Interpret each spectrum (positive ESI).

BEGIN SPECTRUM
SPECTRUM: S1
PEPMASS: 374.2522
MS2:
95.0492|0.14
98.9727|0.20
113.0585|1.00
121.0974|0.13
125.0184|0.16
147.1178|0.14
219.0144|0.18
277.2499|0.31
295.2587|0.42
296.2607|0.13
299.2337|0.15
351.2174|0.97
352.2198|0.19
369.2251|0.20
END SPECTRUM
Best ion formula, uncertain: C19H36NO6+. Much of the strong signal is not assigned to this ion. RT 9.5 min.

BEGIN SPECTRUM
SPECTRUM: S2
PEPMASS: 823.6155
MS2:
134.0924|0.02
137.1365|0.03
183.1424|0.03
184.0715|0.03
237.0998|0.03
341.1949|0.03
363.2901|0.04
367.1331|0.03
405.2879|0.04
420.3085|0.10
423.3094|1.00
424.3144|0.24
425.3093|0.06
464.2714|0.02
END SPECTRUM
Best ion formula, uncertain: C46H88NaO10+. Confidence 0.81. RT 10.9 min.

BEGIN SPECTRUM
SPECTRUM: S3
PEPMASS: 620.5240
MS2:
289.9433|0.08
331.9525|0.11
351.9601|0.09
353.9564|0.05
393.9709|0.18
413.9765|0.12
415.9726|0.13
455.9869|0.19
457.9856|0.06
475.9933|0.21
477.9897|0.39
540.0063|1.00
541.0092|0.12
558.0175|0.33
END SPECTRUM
Best ion formula, uncertain: C38H70NO5+. Much of the strong signal is not assigned to this ion. RT 13.8 min.

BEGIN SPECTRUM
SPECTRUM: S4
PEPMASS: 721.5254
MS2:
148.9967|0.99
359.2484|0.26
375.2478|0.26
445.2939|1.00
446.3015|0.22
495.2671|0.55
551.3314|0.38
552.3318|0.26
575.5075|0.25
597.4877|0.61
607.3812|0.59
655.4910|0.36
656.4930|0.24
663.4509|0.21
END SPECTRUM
Best ion formula, uncertain: C40H74NaO9+. This ion alone may not settle the call. Confidence 0.84. RT 14.8 min.
Fragment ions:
- 375.2478 = C21H36NaO4+
- 445.2939 = C25H42NaO5+
- 575.5075 = C37H67O4+ loss of C3H7NaO5
- 607.3812 = C32H56NaO9+ loss of C8H18
- 663.4509 = C36H64NaO9+ loss of C4H10

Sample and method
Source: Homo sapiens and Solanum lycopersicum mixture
MS platform: maXis
Study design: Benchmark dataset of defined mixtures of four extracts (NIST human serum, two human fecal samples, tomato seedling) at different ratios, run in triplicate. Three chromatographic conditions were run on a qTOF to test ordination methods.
Material: mixture of human serum (NIST SRM 1950), human fecal extracts and tomato seedling extract
Extract: 70/30 methanol/water, SPE Oasis HLB
Serum percent: 0
Project: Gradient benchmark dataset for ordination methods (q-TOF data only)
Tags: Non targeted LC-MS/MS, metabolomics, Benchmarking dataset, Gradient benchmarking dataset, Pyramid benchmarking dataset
